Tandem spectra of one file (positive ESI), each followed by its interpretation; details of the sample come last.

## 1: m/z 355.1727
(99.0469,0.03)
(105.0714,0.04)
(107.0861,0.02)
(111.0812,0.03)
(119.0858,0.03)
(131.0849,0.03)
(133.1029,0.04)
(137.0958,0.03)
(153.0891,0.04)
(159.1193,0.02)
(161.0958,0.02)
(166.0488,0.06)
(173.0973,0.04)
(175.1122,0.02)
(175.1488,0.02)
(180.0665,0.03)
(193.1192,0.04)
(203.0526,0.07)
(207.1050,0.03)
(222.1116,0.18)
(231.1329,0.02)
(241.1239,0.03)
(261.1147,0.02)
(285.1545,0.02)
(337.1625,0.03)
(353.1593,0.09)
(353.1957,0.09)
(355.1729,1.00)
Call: Neutral losses: H2O to 337.1625, C6H10O5 to 193.1192. Small ions: 131.0849 C10H11+, 119.0858 C9H11+, 107.0861 C8H11+. No confident formula. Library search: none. Retention 197 s.

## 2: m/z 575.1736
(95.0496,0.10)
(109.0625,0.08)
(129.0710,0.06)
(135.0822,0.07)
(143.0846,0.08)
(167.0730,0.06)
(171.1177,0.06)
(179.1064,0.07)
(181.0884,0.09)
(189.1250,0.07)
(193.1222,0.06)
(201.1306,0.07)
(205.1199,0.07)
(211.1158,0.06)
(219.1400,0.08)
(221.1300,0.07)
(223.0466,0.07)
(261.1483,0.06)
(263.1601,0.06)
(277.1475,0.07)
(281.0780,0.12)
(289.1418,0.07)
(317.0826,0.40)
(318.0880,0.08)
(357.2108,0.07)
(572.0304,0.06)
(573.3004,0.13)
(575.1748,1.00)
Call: Composition C26H32NaO13+; not identified further. This scan alone may not settle the call. Retention 219 s.

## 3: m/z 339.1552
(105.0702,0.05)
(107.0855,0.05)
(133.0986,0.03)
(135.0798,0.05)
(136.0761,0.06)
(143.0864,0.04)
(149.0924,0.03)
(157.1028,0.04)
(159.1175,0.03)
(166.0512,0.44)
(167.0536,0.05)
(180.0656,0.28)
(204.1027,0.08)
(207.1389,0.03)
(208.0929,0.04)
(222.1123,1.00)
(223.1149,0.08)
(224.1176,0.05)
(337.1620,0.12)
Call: C16H23N2O6+; most likely C16H22N2O6 as [M+H]+. No structure assigned. Retention 215 s.
Fragment ions: 105.0702 = C8H9+ | 107.0855 = C8H11+ | 135.0798 = C9H11O+ | 136.0761 = C8H10NO+ | 180.0656 = C9H10NO3+ | 204.1027 = C12H14NO2+ | 222.1123 = C12H16NO3+
Structure candidates for C16H22N2O6 [M+H]+, most likely first: CC(C)CC(Nc1cc(C(=O)O)ccc1O)C(=O)NC(C)C(=O)O (in silico): 0.15 | none of these: 0.85

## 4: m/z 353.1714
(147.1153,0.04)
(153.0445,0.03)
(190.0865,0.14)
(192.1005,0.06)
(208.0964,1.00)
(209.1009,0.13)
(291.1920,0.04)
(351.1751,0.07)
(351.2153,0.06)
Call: Best ion formula, uncertain: C17H25N2O6+. Retention 218 s.
Fragment ions: 190.0865 = C11H12NO2+ | 208.0964 = C11H14NO3+
Structure candidates for C17H24N2O6 [M+H]+, most likely first: CC(C)C(NC(=O)C(Nc1cc(C(=O)O)ccc1O)C(C)C)C(=O)O (in silico): 0.15 | none of these: 0.85

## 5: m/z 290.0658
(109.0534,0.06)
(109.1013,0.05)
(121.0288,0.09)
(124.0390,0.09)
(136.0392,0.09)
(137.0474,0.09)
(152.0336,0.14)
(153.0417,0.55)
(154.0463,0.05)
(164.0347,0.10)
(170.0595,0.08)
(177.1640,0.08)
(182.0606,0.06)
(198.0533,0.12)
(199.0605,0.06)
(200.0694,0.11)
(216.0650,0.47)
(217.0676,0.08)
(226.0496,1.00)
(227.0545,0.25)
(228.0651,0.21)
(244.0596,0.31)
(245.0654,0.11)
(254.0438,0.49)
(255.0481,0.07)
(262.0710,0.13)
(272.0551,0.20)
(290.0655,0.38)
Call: [M+H]+ of C14H11NO6; a weak lead is 3-(5-carboxy-2-hydroxyanilino)-4-hydroxybenzoic acid, O=C(O)c1ccc(O)c(Nc2cc(C(=O)O)ccc2O)c1 or something close to it. Retention 196 s.
Fragment ions: 121.0288 = C7H5O2+ | 124.0390 = C6H6NO2+ | 136.0392 = C7H6NO2+ | 152.0336 = C7H6NO3+ | 153.0417 = C7H7NO3+• | 164.0347 = C8H6NO3+ | 170.0595 = C11H8NO+ | 182.0606 = C12H8NO+ | 200.0694 = C12H10NO2+ loss of C2H2O4 | 216.0650 = C12H10NO3+ loss of C2H2O3 | 226.0496 = C13H8NO3+ loss of CH2O2 + H2O | 228.0651 = C13H10NO3+ loss of CH2O3 | 244.0596 = C13H10NO4+ loss of CH2O2 | 254.0438 = C14H8NO4+ loss of 2 H2O | 262.0710 = C13H12NO5+ loss of CO | 272.0551 = C14H10NO5+ loss of H2O | 290.0655 = C14H12NO6+ precursor
Structure candidates for C14H11NO6 [M+H]+, most likely first: 3-(5-carboxy-2-hydroxyanilino)-4-hydroxybenzoic acid, O=C(O)c1ccc(O)c(Nc2cc(C(=O)O)ccc2O)c1: 0.36 | none of these: 0.64

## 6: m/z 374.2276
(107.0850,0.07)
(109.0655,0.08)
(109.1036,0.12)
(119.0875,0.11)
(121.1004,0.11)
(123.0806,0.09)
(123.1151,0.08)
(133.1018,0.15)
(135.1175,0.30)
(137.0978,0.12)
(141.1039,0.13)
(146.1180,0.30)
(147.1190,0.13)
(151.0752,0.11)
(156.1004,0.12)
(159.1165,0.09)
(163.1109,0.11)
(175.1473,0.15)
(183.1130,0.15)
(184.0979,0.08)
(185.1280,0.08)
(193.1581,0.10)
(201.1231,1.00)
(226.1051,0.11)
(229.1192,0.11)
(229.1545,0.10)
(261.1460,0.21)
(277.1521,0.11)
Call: Best ion formula, uncertain: C17H32N3O6+. Retention 203 s.
Fragment ions: 107.0850 = C8H11+ | 109.0655 = C7H9O+ | 121.1004 = C9H13+ | 123.0806 = C8H11O+ | 133.1018 = C10H13+ | 135.1175 = C10H15+ | 146.1180 = C7H16NO2+ | 151.0752 = C9H11O2+ | 159.1165 = C12H15+ | 163.1109 = C11H15O+ | 175.1473 = C13H19+ | 183.1130 = C9H15N2O2+ | 185.1280 = C9H17N2O2+ | 193.1581 = C13H21O+ | 201.1231 = C9H17N2O3+ | 229.1192 = C10H17N2O4+ | 229.1545 = C11H21N2O3+ | 261.1460 = C14H19N3O2+•

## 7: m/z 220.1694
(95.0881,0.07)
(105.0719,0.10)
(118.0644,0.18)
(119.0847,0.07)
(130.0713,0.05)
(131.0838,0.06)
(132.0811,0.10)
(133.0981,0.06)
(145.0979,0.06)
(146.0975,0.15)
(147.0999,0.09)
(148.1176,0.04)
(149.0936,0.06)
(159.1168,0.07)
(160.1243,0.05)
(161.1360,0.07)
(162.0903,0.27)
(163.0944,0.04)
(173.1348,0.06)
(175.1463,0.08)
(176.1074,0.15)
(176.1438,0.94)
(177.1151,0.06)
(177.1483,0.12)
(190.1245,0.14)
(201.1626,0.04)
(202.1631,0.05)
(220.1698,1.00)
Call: C14H22NO+; most likely C14H21NO as [M+H]+. No structure assigned. This scan alone may not settle the call. Retention 196 s.
Fragment ions: 118.0644 = C8H8N+ | 119.0847 = C9H11+ | 132.0811 = C9H10N+ loss of C5H12O | 159.1168 = C12H15+ loss of C2H7NO | 162.0903 = C10H12NO+ loss of C4H10 | 176.1074 = C11H14NO+ loss of C3H8 | 176.1438 = C12H18N+ loss of C2H4O | 220.1698 = C14H22NO+ precursor

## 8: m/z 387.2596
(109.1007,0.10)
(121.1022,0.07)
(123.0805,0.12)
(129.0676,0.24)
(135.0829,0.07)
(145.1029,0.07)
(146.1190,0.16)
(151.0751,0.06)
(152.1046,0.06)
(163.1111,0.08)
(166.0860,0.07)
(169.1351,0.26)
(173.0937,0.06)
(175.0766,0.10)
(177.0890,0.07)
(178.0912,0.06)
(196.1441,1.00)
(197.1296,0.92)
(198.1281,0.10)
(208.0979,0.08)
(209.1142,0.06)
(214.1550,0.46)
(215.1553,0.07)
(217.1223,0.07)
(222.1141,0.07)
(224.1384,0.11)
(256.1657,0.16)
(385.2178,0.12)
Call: Best ion formula, uncertain: C18H35N4O5+. Retention 199 s.
Fragment ions: 109.1007 = C8H13+ | 123.0805 = C8H11O+ | 151.0751 = C9H11O2+ | 163.1111 = C11H15O+ | 166.0860 = C9H12NO2+ | 196.1441 = C10H18N3O+ | 198.1281 = C14H16N+ | 214.1550 = C10H20N3O2+ | 224.1384 = C11H18N3O2+ | 256.1657 = C12H22N3O3+

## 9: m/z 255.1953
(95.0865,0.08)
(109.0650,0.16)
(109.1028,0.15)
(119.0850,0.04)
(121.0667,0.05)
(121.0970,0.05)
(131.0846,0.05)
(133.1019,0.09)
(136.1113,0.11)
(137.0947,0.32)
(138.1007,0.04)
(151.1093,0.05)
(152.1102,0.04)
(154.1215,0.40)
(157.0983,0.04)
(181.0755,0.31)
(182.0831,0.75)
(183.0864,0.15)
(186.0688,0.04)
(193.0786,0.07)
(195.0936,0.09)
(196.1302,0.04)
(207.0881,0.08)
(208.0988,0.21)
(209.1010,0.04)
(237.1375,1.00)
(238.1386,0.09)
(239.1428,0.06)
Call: Best ion formula, uncertain: C15H27O3+. Much of the strong signal is not assigned to this ion. Retention 205 s.

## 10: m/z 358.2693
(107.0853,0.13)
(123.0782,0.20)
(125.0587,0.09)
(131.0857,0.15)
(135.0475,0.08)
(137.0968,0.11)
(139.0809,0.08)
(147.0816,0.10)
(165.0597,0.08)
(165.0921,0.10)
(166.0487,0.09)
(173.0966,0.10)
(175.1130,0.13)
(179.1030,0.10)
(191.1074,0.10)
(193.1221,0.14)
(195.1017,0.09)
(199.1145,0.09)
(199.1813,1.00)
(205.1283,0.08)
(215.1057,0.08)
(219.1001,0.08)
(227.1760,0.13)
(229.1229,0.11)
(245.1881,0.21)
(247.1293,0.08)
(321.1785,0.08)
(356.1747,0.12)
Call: C18H36N3O4+; most likely C18H35N3O4 as [M+H]+. No structure assigned. This scan alone may not settle the call. Retention 194 s.
Fragment ions: 107.0853 = C8H11+ | 123.0782 = C6H9N3+• | 125.0587 = C7H9O2+ | 131.0857 = C10H11+ | 137.0968 = C9H13O+ | 173.0966 = C12H13O+ | 179.1030 = C6H15N2O4+ | 191.1074 = C12H15O2+ | 193.1221 = C12H17O2+ | 195.1017 = C11H15O3+ | 199.1813 = C11H23N2O+ | 227.1760 = C12H23N2O2+ | 245.1881 = C15H23N3+•
Structure candidates for C18H35N3O4 [M+H]+, most likely first: Leu-leu-leu, CC(C)CC(N)C(=O)NC(CC(C)C)C(=O)NC(CC(C)C)C(=O)O: 0.16 | Ile-Ile-Ile, CCC(C)C(N)C(=O)NC(C(=O)NC(C(=O)O)C(C)CC)C(C)CC: 0.08 | Leu-Ile-Ile, CCC(C)C(NC(=O)C(NC(=O)C(N)CC(C)C)C(C)CC)C(=O)O: 0.06 | Leu-Leu-Ile, CCC(C)C(NC(=O)C(CC(C)C)NC(=O)C(N)CC(C)C)C(=O)O: 0.05 | none of these: 0.65

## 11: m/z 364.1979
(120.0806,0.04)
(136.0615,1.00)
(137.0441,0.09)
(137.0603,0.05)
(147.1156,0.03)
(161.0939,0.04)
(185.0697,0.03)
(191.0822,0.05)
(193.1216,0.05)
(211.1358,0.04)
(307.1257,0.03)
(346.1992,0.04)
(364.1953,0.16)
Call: Small ions: 137.0603 C8H9O2+. No confident formula. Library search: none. Retention 195 s.

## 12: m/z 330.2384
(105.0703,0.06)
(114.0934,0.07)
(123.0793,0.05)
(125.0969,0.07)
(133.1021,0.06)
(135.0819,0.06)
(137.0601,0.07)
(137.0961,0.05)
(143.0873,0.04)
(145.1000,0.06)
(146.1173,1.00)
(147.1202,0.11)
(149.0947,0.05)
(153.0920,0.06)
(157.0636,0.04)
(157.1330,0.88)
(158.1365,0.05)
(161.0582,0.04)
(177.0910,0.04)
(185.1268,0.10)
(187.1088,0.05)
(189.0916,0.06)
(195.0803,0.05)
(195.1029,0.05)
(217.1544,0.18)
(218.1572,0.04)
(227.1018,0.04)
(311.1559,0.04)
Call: Best ion formula, uncertain: C16H32N3O4+. This scan alone may not settle the call. Retention 204 s.
Fragment ions: 105.0703 = C8H9+ | 125.0969 = C8H13O+ | 137.0601 = C8H9O2+ | 137.0961 = C9H13O+ | 146.1173 = C7H16NO2+ | 157.1330 = C8H17N2O+ | 177.0910 = C11H13O2+ | 217.1544 = C10H21N2O3+

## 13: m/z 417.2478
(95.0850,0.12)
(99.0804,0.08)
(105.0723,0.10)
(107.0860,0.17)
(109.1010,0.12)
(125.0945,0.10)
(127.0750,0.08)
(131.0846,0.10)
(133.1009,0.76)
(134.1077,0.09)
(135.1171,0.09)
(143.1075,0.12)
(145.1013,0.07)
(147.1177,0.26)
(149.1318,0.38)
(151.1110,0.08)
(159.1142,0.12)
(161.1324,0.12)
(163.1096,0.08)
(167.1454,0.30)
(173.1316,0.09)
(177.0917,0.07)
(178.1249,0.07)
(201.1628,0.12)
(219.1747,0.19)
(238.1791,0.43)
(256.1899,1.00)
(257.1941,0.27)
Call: C21H37O8+; most likely C21H36O8 as [M+H]+. No structure assigned. Retention 223 s.

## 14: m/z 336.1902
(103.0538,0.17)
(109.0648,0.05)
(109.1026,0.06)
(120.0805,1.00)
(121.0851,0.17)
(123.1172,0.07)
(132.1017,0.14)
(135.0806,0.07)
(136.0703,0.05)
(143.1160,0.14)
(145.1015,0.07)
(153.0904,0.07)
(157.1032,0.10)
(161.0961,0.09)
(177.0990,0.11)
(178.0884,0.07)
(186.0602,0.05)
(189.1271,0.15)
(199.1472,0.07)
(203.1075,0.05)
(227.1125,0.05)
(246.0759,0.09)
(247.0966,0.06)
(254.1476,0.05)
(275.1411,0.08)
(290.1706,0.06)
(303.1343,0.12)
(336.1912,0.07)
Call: C17H26N3O4+; most likely C17H25N3O4 as [M+H]+. No structure assigned. Retention 191 s.
Fragment ions: 103.0538 = C8H7+ | 109.0648 = C7H9O+ | 120.0805 = C8H10N+ | 123.1172 = C9H15+ | 132.1017 = C6H14NO2+ | 135.0806 = C9H11O+ | 145.1015 = C11H13+ | 153.0904 = C9H13O2+ | 161.0961 = C11H13O+ | 189.1271 = C13H17O+ | 199.1472 = C15H19+ | 203.1075 = C13H15O2+ | 247.0966 = C14H15O4+ loss of C3H11N3 | 336.1912 = C17H26N3O4+ precursor
Structure candidates for C17H25N3O4 [M+H]+, most likely first: Phe-Gly-Ile, CCC(C)C(NC(=O)CNC(=O)C(N)Cc1ccccc1)C(=O)O: 0.15 | Phe-Gly-Leu, CC(C)CC(NC(=O)CNC(=O)C(N)Cc1ccccc1)C(=O)O: 0.12 | Phe-Ala-Val, CC(NC(=O)C(N)Cc1ccccc1)C(=O)NC(C(=O)O)C(C)C: 0.09 | none of these: 0.64

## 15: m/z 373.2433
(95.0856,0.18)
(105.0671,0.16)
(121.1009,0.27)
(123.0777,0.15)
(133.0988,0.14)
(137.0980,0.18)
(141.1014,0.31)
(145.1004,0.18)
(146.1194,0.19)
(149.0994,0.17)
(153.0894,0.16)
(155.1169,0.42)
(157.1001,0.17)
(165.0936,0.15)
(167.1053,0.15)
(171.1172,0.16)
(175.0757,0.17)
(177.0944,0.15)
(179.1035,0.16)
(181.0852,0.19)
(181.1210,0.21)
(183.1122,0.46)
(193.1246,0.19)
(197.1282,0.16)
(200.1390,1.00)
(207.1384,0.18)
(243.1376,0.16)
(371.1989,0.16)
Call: Small ions: 171.1172 C13H15+, 145.1004 C11H13+, 121.1009 C9H13+, 95.0856 C7H11+. No confident formula. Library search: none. Retention 199 s.

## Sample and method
Organism or sample type: Atta texana
Acquired on: maXis
Setting: fungus garden layer A
Material: fungus garden
Method: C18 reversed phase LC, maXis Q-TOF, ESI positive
Extract: dichloromethane-methanol (2:1)
Title: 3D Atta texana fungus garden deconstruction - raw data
